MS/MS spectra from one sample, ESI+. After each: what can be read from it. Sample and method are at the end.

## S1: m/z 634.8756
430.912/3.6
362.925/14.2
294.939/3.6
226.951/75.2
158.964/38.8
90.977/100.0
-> Reads as inorganic or metal-containing ion. Estimated probability 0.80. Retention time: 74 s.

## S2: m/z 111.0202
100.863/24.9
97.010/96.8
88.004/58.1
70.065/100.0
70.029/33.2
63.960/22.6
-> No confident formula. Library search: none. Retention time: 504 s.

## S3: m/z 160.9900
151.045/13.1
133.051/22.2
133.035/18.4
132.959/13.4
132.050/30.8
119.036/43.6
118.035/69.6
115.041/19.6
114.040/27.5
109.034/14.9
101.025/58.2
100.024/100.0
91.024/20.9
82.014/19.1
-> Mass differences fit C2H4 to 132.959. No confident formula. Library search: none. Retention time: 88 s.

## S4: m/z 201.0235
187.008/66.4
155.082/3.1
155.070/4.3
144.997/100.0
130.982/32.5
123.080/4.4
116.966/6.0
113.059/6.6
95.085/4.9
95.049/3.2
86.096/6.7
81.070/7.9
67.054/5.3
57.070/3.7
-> No confident formula. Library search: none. Retention time: 239 s.

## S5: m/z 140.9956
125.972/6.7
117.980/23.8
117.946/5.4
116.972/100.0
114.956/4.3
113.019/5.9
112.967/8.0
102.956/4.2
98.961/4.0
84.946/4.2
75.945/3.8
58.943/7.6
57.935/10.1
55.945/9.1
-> Reads as inorganic or metal-containing ion. Estimated probability 0.80. Retention time: 92 s.

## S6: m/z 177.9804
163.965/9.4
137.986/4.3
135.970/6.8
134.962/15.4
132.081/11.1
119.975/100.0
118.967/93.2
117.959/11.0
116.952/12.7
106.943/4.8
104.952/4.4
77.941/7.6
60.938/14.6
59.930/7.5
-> Reads as inorganic or metal-containing ion. This scan alone may not settle the call. Estimated probability 0.78. Retention time: 94 s.

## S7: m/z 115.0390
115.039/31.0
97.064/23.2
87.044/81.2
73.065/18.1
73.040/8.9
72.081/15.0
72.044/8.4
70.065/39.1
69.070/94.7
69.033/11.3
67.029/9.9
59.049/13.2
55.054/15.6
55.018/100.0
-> Mass differences fit CO to 87.044, CH2O2 to 69.033, C2H4O2 to 55.018. Low-mass fragments fit 87.044 C4H7O2+, 73.040 C2H5N2O+, 69.033 C4H5O+, 67.029 C3H3N2+, 59.049 C3H7O+, 55.054 C4H7+, 55.018 C3H3O+. No confident formula. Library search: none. Retention time: 203 s.

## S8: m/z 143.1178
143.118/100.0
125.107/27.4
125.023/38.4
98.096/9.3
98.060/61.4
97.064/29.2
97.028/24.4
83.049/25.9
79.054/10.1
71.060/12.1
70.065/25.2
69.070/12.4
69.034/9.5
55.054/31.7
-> Likely formula C7H14N2O ([M+H]+, ion C7H15N2O+). Estimated probability 0.82. Retention time: 198 s.
Assigned peaks: 55.054 C4H7+ (C3H8N2O lost); 69.034 C4H5O+ (C3H10N2 lost); 69.070 C5H9+ (C2H6N2O lost); 70.065 C4H8N+ (C3H7NO lost); 71.060 C3H7N2+ (C4H8O lost); 79.054 C6H7+ (CH8N2O lost); 83.049 C5H7O+ (C2H8N2 lost); 97.064 C6H9O+ (CH6N2 lost); 98.060 C5H8NO+ (C2H7N lost); 98.096 C6H12N+ (CH3NO lost); 125.107 C7H13N2+ (H2O lost); 143.118 C7H15N2O+ precursor

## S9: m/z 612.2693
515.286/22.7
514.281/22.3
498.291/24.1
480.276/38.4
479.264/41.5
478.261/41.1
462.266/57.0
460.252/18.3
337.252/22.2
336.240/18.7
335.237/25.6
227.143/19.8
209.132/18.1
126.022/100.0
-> Likely formula C26H43NO10S2 ([M+NH4]+, ion C26H47N2O10S2+). The selected precursor is its M+1 isotope peak. Estimated probability 0.76. Retention time: 365 s.

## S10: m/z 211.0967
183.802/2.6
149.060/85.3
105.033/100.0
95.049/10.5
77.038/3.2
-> Tentatively 2-(2-Hydroxyethoxy)ethyl benzoate, O=C(OCCOCCO)c1ccccc1 or a related isomer (C11H14O4, [M+H]+). Class: Benzene and substituted derivatives. Estimated probability 0.52. Retention time: 348 s.
Ranked candidates for C11H14O4 [M+H]+: 2-(2-Hydroxyethoxy)ethyl benzoate, O=C(OCCOCCO)c1ccccc1 0.44; something else 0.56
Assigned peaks: 95.049 C6H7O+ (C5H8O3 lost); 105.033 C7H5O+ (C4H10O3 lost); 149.060 C9H9O2+ (C2H6O2 lost)

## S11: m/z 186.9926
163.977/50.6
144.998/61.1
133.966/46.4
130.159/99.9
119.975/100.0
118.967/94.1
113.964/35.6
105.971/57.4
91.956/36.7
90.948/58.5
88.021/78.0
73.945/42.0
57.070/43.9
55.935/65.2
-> Reads as inorganic or metal-containing ion. This scan alone may not settle the call. Estimated probability 0.78. Retention time: 315 s.

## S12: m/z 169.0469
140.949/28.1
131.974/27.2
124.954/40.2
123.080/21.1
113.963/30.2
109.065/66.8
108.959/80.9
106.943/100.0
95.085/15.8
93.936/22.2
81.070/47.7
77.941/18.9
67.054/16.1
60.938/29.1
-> Ion formula probably C6H10NaO4+. This spectrum alone may not be enough to confirm it. Much of the strong signal is not assigned to this ion. Retention time: 64 s.

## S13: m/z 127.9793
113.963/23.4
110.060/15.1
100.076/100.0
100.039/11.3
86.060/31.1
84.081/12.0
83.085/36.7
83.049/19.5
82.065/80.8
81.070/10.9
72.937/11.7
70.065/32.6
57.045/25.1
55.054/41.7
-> No confident formula. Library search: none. Retention time: 314 s.

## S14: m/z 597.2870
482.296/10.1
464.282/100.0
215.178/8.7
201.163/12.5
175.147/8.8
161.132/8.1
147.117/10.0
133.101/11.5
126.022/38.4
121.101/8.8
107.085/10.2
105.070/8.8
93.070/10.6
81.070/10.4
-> Ion formula C26H49N2O9S2+; adduct and structure open. Class: Steroids and steroid derivatives. Estimated probability 0.99. Retention time: 423 s.
Assigned peaks: 81.070 C6H9+; 93.070 C7H9+; 105.070 C8H9+; 107.085 C8H11+; 121.101 C9H13+; 126.022 C2H8NO3S+; 133.101 C10H13+; 147.117 C11H15+; 161.132 C12H17+; 201.163 C15H21+; 215.178 C16H23+; 482.296 C23H48NO5S2+ (C3HNO4 lost)

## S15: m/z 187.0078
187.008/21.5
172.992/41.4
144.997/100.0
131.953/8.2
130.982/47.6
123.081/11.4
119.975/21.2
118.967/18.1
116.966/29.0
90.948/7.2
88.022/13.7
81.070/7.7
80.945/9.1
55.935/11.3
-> Reads as inorganic or metal-containing ion. This scan alone may not settle the call. Estimated probability 0.78. Retention time: 144 s.

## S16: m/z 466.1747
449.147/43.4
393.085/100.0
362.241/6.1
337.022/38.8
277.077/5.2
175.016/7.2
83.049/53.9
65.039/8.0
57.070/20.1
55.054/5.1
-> Mass differences fit NH3 to 449.147. Low-mass fragments fit 83.049 C5H7O+, 65.039 C5H5+, 57.070 C4H9+, 55.054 C4H7+. No confident formula. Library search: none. Retention time: 412 s.

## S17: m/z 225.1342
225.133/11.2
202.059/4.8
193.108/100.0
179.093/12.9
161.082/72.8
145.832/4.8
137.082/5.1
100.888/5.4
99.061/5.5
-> Tentatively COC(CNc1c(C#N)c(C)nn1C)OC (C10H16N4O2, [M+H]+). Estimated probability 0.56. Retention time: 577 s.
Ranked candidates for C10H16N4O2 [M+H]+: COC(CNc1c(C#N)c(C)nn1C)OC 0.56; something else 0.44
Assigned peaks: 137.082 C6H9N4+ (C4H8O2 lost); 161.082 C8H9N4+ (C2H8O2 lost); 179.093 C8H11N4O+ (C2H6O lost); 193.108 C9H13N4O+ (CH4O lost); 225.133 C10H17N4O2+ precursor

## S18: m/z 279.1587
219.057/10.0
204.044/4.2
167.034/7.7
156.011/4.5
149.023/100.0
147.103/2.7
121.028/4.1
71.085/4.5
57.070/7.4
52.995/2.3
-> Tentatively MEHP, CCCCC(CC)COC(=O)c1ccccc1C(=O)O (C16H22O4, [M+H]+). Class: Benzene and substituted derivatives. Estimated probability 0.65. Retention time: 570 s.
Ranked candidates for C16H22O4 [M+H]+: MEHP, CCCCC(CC)COC(=O)c1ccccc1C(=O)O 0.65; Octyl hydrogen phthalate, CCCCCCCCOC(=O)c1ccccc1C(=O)O 0.04; something else 0.31
Assigned peaks: 57.070 C4H9+; 71.085 C5H11+; 121.028 C7H5O2+ (C9H18O2 lost); 149.023 C8H5O3+ (C8H18O lost); 167.034 C8H7O4+ (C8H16 lost)

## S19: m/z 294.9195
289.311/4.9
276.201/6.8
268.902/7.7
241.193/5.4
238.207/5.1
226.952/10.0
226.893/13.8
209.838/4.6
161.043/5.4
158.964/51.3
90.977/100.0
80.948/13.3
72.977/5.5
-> Reads as inorganic or metal-containing ion. Estimated probability 0.80. Retention time: 63 s.

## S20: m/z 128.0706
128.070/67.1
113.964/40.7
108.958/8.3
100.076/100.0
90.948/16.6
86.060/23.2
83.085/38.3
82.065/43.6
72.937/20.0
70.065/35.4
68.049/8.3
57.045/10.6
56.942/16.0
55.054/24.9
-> Likely formula C6H9NO2 ([M+H]+, ion C6H10NO2+). Estimated probability 0.76. Retention time: 330 s.
Assigned peaks: 55.054 C4H7+ (C2H3NO2 lost); 68.049 C4H6N+ (C2H4O2 lost); 70.065 C4H8N+ (C2H2O2 lost); 82.065 C5H8N+ (CH2O2 lost); 86.060 C4H8NO+ (C2H2O lost); 100.076 C5H10NO+ (CO lost); 128.070 C6H10NO2+ precursor

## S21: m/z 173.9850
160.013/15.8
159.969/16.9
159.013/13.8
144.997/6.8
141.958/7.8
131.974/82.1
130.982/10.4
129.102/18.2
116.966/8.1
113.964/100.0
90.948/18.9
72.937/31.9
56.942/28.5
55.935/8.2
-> Reads as inorganic or metal-containing ion. Estimated probability 0.80. Retention time: 119 s.

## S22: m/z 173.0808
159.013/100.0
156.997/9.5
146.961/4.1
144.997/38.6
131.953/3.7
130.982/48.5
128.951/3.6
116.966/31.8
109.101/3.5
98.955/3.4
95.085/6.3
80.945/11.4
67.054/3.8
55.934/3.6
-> Ion formula probably C8H13O4+. May be an in-source fragment. Much of the strong signal is not assigned to this ion. Retention time: 301 s.

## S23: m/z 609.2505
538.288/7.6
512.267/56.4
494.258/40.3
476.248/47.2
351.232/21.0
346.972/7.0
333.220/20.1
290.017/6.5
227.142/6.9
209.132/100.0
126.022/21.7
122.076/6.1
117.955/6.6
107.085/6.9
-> Ion formula probably C26H45N2O10S2+. Class: Steroids and steroid derivatives. Estimated probability 0.76. Retention time: 332 s.
Ranked candidates for C26H41NO10S2 [M+NH4]+: CC(CCC(=O)NCCS(=O)(=O)O)C1CCC2C3C(=O)CC4CC(=O)CCC4(C)C3CC(OS(=O)(=O)O)C12C (in silico) 0.11; CC(CCC(=O)NCCS(=O)(=O)O)C1CCC2C3C(OS(=O)(=O)O)CC4=CC(=O)CCC4(C)C3CC(O)C12C (in silico) 0.04; something else 0.85
Assigned peaks: 107.085 C8H11+; 126.022 C2H8NO3S+; 227.142 C16H19O+; 290.017 C6H12NO10S+; 333.220 C16H33N2O3S+; 476.248 C22H38NO10+ (C4H7NS2 lost); 512.267 C26H42NO7S+ (H3NO3S lost)

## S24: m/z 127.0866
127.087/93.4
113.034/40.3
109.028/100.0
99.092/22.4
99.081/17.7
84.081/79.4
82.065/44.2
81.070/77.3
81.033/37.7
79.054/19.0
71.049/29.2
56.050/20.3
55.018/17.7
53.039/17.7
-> Likely formula C6H10N2O ([M+H]+, ion C6H11N2O+). Estimated probability 0.79. Retention time: 180 s.
Ranked candidates for C6H10N2O [M+H]+: C=CC1NC(=O)NC1C (in silico) 0.10; 4-ethyl-5,6-dihydro-1H-pyrimidin-2-one, CCC1=NC(=O)NCC1 0.07; something else 0.83
Assigned peaks: 53.039 C4H5+ (C2H6N2O lost); 55.018 C3H3O+ (C3H8N2 lost); 56.050 C3H6N+ (C3H5NO lost); 71.049 C4H7O+ (C2H4N2 lost); 81.033 C5H5O+ (CH6N2 lost); 82.065 C5H8N+ (CH3NO lost); 84.081 C5H10N+ (HNCO lost); 99.092 C5H11N2+ (CO lost); 127.087 C6H11N2O+ precursor

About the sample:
Acquired on: Q Exactive
Sample: run type: blank
Project: BAAT knockout mouse metabolome
